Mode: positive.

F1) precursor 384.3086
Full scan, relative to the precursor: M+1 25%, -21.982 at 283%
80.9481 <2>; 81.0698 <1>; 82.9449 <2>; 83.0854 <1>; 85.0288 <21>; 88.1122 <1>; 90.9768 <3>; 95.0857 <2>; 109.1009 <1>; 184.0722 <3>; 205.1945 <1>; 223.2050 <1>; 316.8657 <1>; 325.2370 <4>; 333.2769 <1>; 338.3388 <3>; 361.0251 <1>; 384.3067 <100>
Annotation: Precursor loses C3H9N to 325.2370. Low-mass fragments fit 95.0857 C7H11+, 88.1122 C5H14N+, 85.0288 C4H5O2+, 81.0698 C6H9+. No formula scored well. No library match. RT = 1.3 min CE 25.

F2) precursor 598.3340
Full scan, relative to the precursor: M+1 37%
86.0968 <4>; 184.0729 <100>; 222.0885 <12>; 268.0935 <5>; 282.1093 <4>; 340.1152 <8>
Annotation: Formula candidates: C32H49NNaO8+ (92% of fragment height). The first would be C32H49NO8 as [M+Na]+. Under C32H49NNaO8+: fragments: 340.1152 C17H19NNaO5+, 282.1093 C15H17NNaO3+, 222.0885 C13H13NNaO+, 184.0729 C10H11NNaO+, 86.0968 C5H12N+. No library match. RT = 1.3 min CE 25.

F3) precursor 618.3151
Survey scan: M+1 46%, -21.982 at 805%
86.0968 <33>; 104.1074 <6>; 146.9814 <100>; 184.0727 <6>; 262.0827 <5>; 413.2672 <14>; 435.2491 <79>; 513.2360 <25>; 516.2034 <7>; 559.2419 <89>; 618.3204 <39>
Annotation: Low-mass fragments fit 104.1074 C5H14NO+, 86.0968 C5H12N+. No formula scored well. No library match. RT = 1.5 min CE 25.

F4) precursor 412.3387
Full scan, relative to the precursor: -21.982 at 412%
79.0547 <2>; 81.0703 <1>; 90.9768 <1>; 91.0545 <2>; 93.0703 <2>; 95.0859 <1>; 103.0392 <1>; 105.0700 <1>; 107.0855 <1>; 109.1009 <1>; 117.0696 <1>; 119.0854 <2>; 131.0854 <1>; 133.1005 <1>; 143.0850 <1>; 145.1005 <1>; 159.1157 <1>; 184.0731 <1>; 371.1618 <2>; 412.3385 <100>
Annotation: Low-mass fragments fit 131.0854 C10H11+, 119.0854 C9H11+, 117.0696 C9H9+, 109.1009 C8H13+, 107.0855 C8H11+, 105.0700 C8H9+, 103.0392 C4H7O3+, 95.0859 C7H11+, 93.0703 C7H9+, 91.0545 C7H7+, 81.0703 C6H9+, 79.0547 C6H7+. Possible markers: 91.0545 (benzyl or tropylium). No formula scored well. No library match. RT = 1.4 min CE 25.

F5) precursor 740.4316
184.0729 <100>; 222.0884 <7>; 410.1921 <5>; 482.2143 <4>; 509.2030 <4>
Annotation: Formula candidates: C40H63NNaO10+ (94% of fragment height). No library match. RT = 1.5 min CE 25.

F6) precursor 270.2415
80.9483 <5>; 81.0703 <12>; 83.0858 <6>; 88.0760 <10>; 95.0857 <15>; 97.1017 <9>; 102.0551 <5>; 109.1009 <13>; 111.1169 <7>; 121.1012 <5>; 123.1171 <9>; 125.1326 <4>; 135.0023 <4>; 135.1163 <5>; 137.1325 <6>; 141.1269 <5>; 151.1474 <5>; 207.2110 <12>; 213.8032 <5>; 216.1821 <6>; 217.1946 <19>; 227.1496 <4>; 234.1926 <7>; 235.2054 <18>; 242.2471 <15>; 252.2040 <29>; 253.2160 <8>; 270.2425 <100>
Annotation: Ion formula C16H32NO2+; adduct and structure open. RT = 1.3 min CE 25.
Peak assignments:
  81.0703 C6H9+
  83.0858 C6H11+
  88.0760 C4H10NO+
  95.0857 C7H11+
  97.1017 C7H13+
  102.0551 C4H8NO2+
  109.1009 C8H13+
  111.1169 C8H15+
  121.1012 C9H13+
  123.1171 C9H15+
  125.1326 C9H17+
  135.1163 C10H15+
  137.1325 C10H17+
  141.1269 C9H17O+
  151.1474 C11H19+
  207.2110 C15H27+ (CH5NO2 lost)
  217.1946 C16H25+ (2 H2O + NH3 lost)
  235.2054 C16H27O+ (H2O + NH3 lost)
  242.2471 C15H32NO+ (CO lost)
  253.2160 C16H29O2+ (NH3 lost)
  270.2425 C16H32NO2+ precursor

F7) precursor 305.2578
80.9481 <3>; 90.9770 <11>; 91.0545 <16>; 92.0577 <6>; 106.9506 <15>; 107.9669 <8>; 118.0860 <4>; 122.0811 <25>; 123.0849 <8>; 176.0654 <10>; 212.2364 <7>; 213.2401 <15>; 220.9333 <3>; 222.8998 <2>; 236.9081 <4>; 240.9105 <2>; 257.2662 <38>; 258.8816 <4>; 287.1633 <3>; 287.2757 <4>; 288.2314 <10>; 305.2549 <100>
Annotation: Low-mass fragments fit 91.0545 C7H7+. Possible markers: 91.0545 (benzyl or tropylium). No formula scored well. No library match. The spectrum may be mixed. RT = 1.3 min CE 25.

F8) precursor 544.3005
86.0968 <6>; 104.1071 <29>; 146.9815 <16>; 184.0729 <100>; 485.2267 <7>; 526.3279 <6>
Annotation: Low-mass fragments fit 104.1071 C5H14NO+, 86.0968 C5H12N+. Possible markers: 104.1071 (choline). Formula candidates: C25H48NNaO8P+ (89% of fragment height). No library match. The spectrum may be mixed. RT = 1.5 min CE 25.

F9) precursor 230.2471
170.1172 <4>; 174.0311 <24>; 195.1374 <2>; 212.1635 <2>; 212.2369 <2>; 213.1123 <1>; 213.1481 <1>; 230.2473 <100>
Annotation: Ion formula C14H32NO+; adduct and structure open. May be an in-source fragment. RT = 1.3 min CE 25.

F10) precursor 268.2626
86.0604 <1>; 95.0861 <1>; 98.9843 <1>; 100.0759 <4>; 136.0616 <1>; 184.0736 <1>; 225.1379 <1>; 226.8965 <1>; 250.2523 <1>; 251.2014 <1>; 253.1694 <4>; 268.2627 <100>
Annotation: Ion formula C17H34NO+; adduct and structure open. This scan alone may not settle the call. RT = 1.4 min CE 25.

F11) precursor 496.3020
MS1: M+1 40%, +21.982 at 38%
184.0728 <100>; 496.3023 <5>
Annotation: Likely the lipid PC 15:0 (C23H46NO8P, [M+H]+). This scan alone may not settle the call. RT = 1.4 min CE 25.
Peak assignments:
  184.0728 C5H15NO4P+
  496.3023 C23H47NO8P+ precursor

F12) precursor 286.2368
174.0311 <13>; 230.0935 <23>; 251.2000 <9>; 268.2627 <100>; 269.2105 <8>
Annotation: Ion formula probably C16H32NO3+. RT = 1.4 min CE 25.

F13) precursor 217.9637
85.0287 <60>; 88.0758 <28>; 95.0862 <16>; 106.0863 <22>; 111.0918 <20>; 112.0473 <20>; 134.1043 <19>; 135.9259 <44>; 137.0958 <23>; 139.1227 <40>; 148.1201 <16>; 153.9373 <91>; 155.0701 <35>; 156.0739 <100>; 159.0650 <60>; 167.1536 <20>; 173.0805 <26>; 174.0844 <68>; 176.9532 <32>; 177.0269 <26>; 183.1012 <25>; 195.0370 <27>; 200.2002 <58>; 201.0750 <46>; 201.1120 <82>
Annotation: No formula scored well. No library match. RT = 1.3 min CE 25.

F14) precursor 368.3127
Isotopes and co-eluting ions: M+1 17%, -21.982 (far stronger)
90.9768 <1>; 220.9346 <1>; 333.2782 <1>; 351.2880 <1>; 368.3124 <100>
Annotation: Ion formula C20H43NNaO3+; adduct and structure open. Another ion of the same compound would help confirm this. RT = 1.4 min CE 25.

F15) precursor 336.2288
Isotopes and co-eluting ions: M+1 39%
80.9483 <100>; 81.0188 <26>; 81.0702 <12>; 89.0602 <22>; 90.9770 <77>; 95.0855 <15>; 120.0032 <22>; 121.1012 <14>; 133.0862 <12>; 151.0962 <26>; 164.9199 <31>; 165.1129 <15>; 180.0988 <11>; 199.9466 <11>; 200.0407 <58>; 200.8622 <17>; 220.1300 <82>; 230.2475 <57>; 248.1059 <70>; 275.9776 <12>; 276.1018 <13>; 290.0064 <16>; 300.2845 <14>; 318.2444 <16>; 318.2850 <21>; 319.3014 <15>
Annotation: Ion formula C18H35KNO2+; adduct and structure open. Another ion of the same compound would help confirm this. RT = 1.3 min CE 25.

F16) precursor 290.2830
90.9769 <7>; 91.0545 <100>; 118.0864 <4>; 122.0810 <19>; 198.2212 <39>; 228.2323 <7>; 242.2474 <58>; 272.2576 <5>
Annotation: Low-mass fragments fit 91.0545 C7H7+. Possible markers: 91.0545 (benzyl or tropylium). No formula scored well. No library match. RT = 1.3 min CE 25.

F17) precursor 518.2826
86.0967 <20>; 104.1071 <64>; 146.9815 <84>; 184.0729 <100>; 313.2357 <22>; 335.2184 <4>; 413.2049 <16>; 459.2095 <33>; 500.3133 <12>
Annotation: Ion formula probably C23H46NNaO8P+. Likely class: Glycerophospholipids. RT = 1.4 min CE 25.
Peak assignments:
  86.0967 C5H12N+
  104.1071 C5H14NO+
  146.9815 C2H5NaO4P+
  313.2357 C16H34NaO4+
  335.2184 C18H32NaO4+

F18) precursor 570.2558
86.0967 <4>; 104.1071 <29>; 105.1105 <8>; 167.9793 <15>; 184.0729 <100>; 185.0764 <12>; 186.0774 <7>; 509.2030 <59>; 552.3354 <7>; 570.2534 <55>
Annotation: Low-mass fragments fit 104.1071 C5H14NO+. Possible markers: 104.1071 (choline). No formula scored well. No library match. The spectrum may be mixed. RT = 1.5 min CE 25.

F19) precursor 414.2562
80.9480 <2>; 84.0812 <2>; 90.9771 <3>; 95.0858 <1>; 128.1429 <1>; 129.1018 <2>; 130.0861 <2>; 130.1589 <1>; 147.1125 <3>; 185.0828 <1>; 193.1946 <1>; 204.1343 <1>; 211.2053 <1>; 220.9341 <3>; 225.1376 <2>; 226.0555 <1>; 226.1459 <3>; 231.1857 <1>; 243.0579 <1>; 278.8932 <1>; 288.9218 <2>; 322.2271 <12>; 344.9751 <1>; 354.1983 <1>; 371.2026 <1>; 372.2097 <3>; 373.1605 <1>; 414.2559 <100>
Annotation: Low-mass fragments fit 147.1125 C6H15N2O2+, 130.1589 C8H20N+, 130.0861 C6H12NO2+, 95.0858 C7H11+, 84.0812 C5H10N+. Formula candidates: C24H36N3OS+ (45% of fragment height). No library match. The spectrum may be mixed. RT = 1.3 min CE 25.

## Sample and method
Sample origin: Homo sapiens
MS platform: ABI Sciex 6600 TripleTOF
Material: Cultured cells
Strain: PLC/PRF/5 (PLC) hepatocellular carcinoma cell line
Genotype: circLARP2 knockout
Sample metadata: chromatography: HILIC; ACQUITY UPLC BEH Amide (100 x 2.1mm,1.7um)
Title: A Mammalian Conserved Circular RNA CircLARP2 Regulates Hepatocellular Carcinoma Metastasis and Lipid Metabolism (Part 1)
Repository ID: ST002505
